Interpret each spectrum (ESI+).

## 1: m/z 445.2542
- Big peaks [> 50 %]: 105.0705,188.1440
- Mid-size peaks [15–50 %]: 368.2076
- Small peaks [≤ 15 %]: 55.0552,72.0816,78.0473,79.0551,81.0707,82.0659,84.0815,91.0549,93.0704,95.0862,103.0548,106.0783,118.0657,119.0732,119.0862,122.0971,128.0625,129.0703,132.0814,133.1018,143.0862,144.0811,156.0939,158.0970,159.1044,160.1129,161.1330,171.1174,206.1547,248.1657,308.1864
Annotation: Fragments with one fitting formula: 161.1330 C12H17+, 119.0862 C9H11+, 105.0705 C8H9+, 91.0549 C7H7+. Formula candidates: C21H37N2O8+ (score 0.44, explains 96%). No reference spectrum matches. Retention time: 2.8 min.

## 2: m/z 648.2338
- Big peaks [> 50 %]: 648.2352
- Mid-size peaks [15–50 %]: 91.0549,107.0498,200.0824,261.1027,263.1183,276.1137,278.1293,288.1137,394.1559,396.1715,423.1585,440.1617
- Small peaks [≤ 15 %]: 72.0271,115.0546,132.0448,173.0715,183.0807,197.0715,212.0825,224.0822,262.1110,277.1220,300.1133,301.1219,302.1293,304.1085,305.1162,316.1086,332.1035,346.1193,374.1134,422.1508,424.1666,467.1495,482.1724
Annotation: Fragments with one fitting formula: 115.0546 C9H7+, 107.0498 C7H7O+, 91.0549 C7H7+. Formula candidates: C37H34N3O8+ (score 0.10, explains 100%). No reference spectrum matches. Retention time: 2.8 min.

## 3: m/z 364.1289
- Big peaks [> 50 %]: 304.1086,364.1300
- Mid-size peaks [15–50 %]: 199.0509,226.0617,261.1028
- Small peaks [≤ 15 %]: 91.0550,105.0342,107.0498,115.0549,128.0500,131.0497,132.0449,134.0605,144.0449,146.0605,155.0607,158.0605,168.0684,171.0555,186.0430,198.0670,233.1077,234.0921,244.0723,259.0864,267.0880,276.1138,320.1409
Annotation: Ion C20H18N3O4+, likely [M+H]+ of C20H17N3O4; structure open. A better scan would help confirm this. Retention time: 2.7 min.
Fragment ions: 364.1300 C20H18N3O4+ precursor; 304.1086 C18H14N3O2+; 276.1138 C17H14N3O+; 261.1028 C17H13N2O+; 244.0723 C12H10N3O3+; 226.0617 C12H8N3O2+; 199.0509 C11H7N2O2+; 158.0605 C10H8NO+; 132.0449 C8H6NO+; 115.0549 C9H7+

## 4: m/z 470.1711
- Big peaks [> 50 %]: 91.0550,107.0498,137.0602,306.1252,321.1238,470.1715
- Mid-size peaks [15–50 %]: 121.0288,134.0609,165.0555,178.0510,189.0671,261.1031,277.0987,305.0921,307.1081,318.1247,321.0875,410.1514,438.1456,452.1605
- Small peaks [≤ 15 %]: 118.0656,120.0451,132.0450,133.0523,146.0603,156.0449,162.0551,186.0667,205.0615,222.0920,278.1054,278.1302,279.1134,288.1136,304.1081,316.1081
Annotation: The ion is C27H24N3O5+. Retention time: 2.7 min.
Fragment ions: 470.1715 C27H24N3O5+ precursor; 438.1456 C26H20N3O4+; 410.1514 C25H20N3O3+; 321.0875 C18H13N2O4+; 318.1247 C19H16N3O2+; 316.1081 C16H16N2O5+•; 306.1252 C18H16N3O2+; 304.1081 C15H16N2O5+•; 279.1134 C17H15N2O2+; 278.1302 C17H16N3O+; 278.1054 C17H14N2O2+•; 277.0987 C17H13N2O2+; 261.1031 C17H13N2O+; 222.0920 C15H12NO+; 205.0615 C10H9N2O3+; 189.0671 C10H9N2O2+; 186.0667 C10H8N3O+; 178.0510 C9H8NO3+; 165.0555 C9H9O3+; 162.0551 C9H8NO2+; 156.0449 C10H6NO+; 146.0603 C9H8NO+; 137.0602 C8H9O2+; 134.0609 C8H8NO+; 132.0450 C8H6NO+; 121.0288 C7H5O2+; 120.0451 C7H6NO+; 118.0656 C8H8N+; 107.0498 C7H7O+; 91.0550 C7H7+
Chance of each structure for C27H23N3O5 [M+H]+: COC(c1ccc(O)cc1)C1(O)N=C2C(Cc3ccccc3)=NC(c3ccc(O)cc3)=CN2C1=O (in silico) 15%; COOC1(Cc2ccc(O)cc2)N=C2C(Cc3ccccc3)=NC(c3ccc(O)cc3)=CN2C1=O 3%; something else 82%

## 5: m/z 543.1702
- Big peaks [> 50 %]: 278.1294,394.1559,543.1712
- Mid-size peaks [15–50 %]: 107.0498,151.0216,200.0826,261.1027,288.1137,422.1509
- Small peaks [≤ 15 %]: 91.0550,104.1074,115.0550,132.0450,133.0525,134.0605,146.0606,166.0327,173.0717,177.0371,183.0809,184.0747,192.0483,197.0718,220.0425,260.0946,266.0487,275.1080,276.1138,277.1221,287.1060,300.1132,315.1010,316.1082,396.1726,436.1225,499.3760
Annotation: [2M+Na]+ of C12H12N4O3; best candidate, uncertain: Benznidazole, O=C(Cn1ccnc1[N+](=O)[O-])NCc1ccccc1. Another ion of the same compound would help confirm this. Retention time: 2.6 min.
Fragment ions: 543.1712 C24H24N8NaO6+ precursor; 316.1082 C17H15N3NaO2+; 300.1132 C17H15N3NaO+; 200.0826 C11H10N3O+; 197.0718 C12H9N2O+; 183.0809 C13H11O+; 173.0717 C10H9N2O+; 146.0606 C9H8NO+; 133.0525 C6H5N4+; 132.0450 C8H6NO+; 107.0498 C7H7O+; 91.0550 C7H7+

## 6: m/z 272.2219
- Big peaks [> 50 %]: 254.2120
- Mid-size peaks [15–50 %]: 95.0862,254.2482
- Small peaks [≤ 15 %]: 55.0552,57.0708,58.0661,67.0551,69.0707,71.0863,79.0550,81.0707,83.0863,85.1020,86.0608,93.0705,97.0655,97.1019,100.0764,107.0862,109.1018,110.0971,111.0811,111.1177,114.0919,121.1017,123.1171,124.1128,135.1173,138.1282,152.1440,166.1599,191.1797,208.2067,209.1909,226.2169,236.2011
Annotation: [M+H]+ of C15H29NO3; a weak lead is Gly-C13:0, CCCCCCCCCCCCC(=O)NCC(=O)O or something close to it. Retention time: 2.7 min.
Fragment ions: 254.2120 C15H28NO2+; 208.2067 C14H26N+; 191.1797 C14H23+; 152.1440 C10H18N+; 135.1173 C10H15+; 121.1017 C9H13+; 109.1018 C8H13+; 107.0862 C8H11+; 100.0764 C5H10NO+; 97.1019 C7H13+; 95.0862 C7H11+; 93.0705 C7H9+; 86.0608 C4H8NO+; 83.0863 C6H11+; 81.0707 C6H9+; 71.0863 C5H11+; 69.0707 C5H9+; 67.0551 C5H7+; 57.0708 C4H9+; 55.0552 C4H7+

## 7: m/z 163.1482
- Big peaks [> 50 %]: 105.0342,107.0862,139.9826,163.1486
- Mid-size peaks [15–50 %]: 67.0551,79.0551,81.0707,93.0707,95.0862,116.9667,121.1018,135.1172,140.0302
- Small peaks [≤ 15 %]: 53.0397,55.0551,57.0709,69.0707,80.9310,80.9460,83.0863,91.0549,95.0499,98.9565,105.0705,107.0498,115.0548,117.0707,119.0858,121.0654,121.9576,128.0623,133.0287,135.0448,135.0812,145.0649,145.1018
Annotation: The ion is C12H19+. Retention time: 2.6 min.
Fragment ions: 163.1486 C12H19+ precursor; 135.1172 C10H15+; 121.1018 C9H13+; 107.0862 C8H11+; 105.0705 C8H9+; 95.0862 C7H11+; 93.0707 C7H9+; 91.0549 C7H7+; 83.0863 C6H11+; 81.0707 C6H9+; 79.0551 C6H7+; 69.0707 C5H9+; 67.0551 C5H7+; 55.0551 C4H7+; 53.0397 C4H5+

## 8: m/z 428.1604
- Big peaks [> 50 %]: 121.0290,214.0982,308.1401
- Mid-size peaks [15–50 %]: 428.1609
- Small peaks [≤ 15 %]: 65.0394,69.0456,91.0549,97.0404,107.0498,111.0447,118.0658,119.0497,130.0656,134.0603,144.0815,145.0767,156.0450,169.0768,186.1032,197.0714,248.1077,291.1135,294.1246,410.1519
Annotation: Ion C25H22N3O4+, likely [M+H]+ of C25H21N3O4; structure open. Retention time: 2.6 min.
Fragment ions: 428.1609 C25H22N3O4+ precursor; 308.1401 C18H18N3O2+; 291.1135 C18H15N2O2+; 248.1077 C17H14NO+; 214.0982 C12H12N3O+; 186.1032 C11H12N3+; 169.0768 C11H9N2+; 130.0656 C9H8N+; 121.0290 C7H5O2+; 118.0658 C8H8N+; 107.0498 C7H7O+; 97.0404 C4H5N2O+; 91.0549 C7H7+

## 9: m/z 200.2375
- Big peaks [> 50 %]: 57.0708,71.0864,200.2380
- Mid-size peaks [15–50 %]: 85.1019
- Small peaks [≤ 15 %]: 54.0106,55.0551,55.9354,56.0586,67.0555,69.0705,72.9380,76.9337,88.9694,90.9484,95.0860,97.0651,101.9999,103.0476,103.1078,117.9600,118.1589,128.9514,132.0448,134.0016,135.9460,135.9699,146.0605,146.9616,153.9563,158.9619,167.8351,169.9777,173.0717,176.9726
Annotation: The ion is C13H30N+. Class: Organonitrogen compounds. A better scan would help confirm this. Retention time: 2.8 min.
Fragment ions: 200.2380 C13H30N+ precursor; 85.1019 C6H13+; 71.0864 C5H11+; 57.0708 C4H9+

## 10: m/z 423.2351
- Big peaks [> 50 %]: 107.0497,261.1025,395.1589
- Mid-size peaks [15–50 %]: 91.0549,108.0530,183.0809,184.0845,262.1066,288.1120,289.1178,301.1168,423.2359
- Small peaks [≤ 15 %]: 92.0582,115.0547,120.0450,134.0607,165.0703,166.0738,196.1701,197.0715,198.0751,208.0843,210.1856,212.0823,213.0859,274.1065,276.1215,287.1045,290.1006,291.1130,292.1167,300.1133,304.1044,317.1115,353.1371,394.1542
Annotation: The ion is C21H36NaO7+. Another ion of the same compound would help confirm this. Retention time: 2.8 min.

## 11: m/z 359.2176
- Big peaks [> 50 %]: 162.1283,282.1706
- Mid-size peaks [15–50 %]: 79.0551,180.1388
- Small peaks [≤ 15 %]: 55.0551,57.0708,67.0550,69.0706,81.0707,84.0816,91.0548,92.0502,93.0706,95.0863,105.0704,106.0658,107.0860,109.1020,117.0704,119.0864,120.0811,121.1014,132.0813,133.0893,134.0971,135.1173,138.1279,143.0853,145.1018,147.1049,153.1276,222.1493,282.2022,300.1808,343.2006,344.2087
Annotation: Ion C17H31N2O6+, likely [M+NH4]+ of C17H27NO6; structure open. Retention time: 2.8 min.
Fragment ions: 282.1706 C15H24NO4+; 222.1493 C13H20NO2+; 180.1388 C11H18NO+; 162.1283 C11H16N+; 145.1018 C11H13+; 135.1173 C10H15+; 133.0893 C9H11N+•; 120.0811 C8H10N+; 107.0860 C8H11+; 106.0658 C7H8N+; 105.0704 C8H9+; 93.0706 C7H9+; 91.0548 C7H7+; 84.0816 C5H10N+; 81.0707 C6H9+; 79.0551 C6H7+; 67.0550 C5H7+

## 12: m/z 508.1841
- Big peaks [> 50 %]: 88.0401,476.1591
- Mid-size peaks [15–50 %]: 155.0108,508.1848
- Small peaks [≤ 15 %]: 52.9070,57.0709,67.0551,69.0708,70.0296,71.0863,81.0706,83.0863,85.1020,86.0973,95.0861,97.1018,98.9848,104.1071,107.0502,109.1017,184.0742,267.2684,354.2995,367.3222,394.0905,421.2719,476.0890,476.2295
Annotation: Ion C28H27N3NaO5+, likely [M+Na]+ of C28H27N3O5; structure open. Another ion of the same compound would help confirm this. Retention time: 2.8 min.
Fragment ions: 508.1848 C28H27N3NaO5+ precursor; 476.1591 C27H23N3NaO4+; 95.0861 C7H11+; 88.0401 C3H6NO2+; 70.0296 C3H4NO+

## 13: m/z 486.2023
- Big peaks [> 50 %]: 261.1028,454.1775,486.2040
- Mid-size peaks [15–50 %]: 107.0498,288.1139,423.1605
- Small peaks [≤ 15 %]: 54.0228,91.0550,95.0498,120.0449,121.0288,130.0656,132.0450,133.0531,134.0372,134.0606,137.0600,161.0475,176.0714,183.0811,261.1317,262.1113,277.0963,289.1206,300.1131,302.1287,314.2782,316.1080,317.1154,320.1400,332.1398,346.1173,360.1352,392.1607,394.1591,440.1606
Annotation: Tentative composition C28H28N3O5+. Retention time: 2.7 min.
Fragment ions: 486.2040 C28H28N3O5+ precursor; 454.1775 C27H24N3O4+; 360.1352 C21H18N3O3+; 332.1398 C17H20N2O5+•; 320.1400 C19H18N3O2+; 317.1154 C16H17N2O5+; 288.1139 C18H14N3O+; 261.1028 C17H13N2O+; 183.0811 C13H11O+; 176.0714 C10H10NO2+; 161.0475 C9H7NO2+•; 137.0600 C8H9O2+; 134.0606 C8H8NO+; 121.0288 C7H5O2+; 107.0498 C7H7O+; 95.0498 C6H7O+; 91.0550 C7H7+
Chance of each structure for C28H27N3O5 [M+H]+: COC(c1ccc(O)cc1)C1(OC)N=C2C(Cc3ccccc3)=NC(c3ccc(O)cc3)=CN2C1O (in silico) 14%; something else 86%

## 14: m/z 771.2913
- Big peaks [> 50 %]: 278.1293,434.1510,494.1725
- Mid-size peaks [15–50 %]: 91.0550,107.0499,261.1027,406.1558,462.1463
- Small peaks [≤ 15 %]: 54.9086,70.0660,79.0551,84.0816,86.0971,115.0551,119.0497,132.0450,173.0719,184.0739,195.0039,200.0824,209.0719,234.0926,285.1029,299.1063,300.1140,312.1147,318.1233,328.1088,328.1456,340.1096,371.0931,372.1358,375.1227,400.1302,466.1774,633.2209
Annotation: Fragments with one fitting formula: 107.0499 C7H7O+, 91.0550 C7H7+, 86.0971 C5H12N+, 70.0660 C4H8N+. No confident formula. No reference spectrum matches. Retention time: 2.8 min.

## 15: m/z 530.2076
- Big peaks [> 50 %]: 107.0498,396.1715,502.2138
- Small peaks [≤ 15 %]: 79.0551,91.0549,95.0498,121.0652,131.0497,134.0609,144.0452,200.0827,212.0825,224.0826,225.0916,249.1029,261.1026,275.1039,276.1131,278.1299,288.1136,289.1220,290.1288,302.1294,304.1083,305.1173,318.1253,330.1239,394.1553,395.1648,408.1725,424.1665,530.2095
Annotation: Fragments with one fitting formula: 107.0498 C7H7O+, 91.0549 C7H7+. No confident formula. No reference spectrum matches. Retention time: 2.8 min.

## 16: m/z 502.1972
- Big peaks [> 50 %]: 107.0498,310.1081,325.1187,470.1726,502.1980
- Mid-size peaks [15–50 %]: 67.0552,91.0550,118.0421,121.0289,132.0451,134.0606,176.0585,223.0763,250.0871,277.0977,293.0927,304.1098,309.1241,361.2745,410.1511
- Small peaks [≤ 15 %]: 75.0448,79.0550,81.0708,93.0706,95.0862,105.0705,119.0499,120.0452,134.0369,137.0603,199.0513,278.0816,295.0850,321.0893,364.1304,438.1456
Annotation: Ion C28H28N3O6+, likely [M+H]+ of C28H27N3O6; structure open. A better scan would help confirm this. Retention time: 2.7 min.
Fragment ions: 502.1980 C28H28N3O6+ precursor; 470.1726 C27H24N3O5+; 438.1456 C26H20N3O4+; 410.1511 C25H20N3O3+; 364.1304 C20H18N3O4+; 321.0893 C18H13N2O4+; 310.1081 C18H16NO4+; 309.1241 C18H17N2O3+; 304.1098 C18H14N3O2+; 293.0927 C17H13N2O3+; 278.0816 C17H12NO3+; 277.0977 C17H13N2O2+; 250.0871 C16H12NO2+; 223.0763 C15H11O2+; 199.0513 C11H7N2O2+; 176.0585 C9H8N2O2+•; 137.0603 C8H9O2+; 134.0606 C8H8NO+; 134.0369 C8H6O2+•; 132.0451 C8H6NO+; 121.0289 C7H5O2+; 120.0452 C7H6NO+; 119.0499 C8H7O+; 118.0421 C8H6O+•; 107.0498 C7H7O+; 105.0705 C8H9+; 95.0862 C7H11+; 93.0706 C7H9+; 91.0550 C7H7+; 81.0708 C6H9+; 79.0550 C6H7+; 75.0448 C3H7O2+; 67.0552 C5H7+

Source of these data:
Organism: Mus musculus
MS platform: Q Exactive Plus
Method: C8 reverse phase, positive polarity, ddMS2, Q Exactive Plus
Treatment: influenza A virus infection
Material: lung tissue
Latitude and longitude as deposited: 35.19 N, 97.44 W
Health: influenza
Extract: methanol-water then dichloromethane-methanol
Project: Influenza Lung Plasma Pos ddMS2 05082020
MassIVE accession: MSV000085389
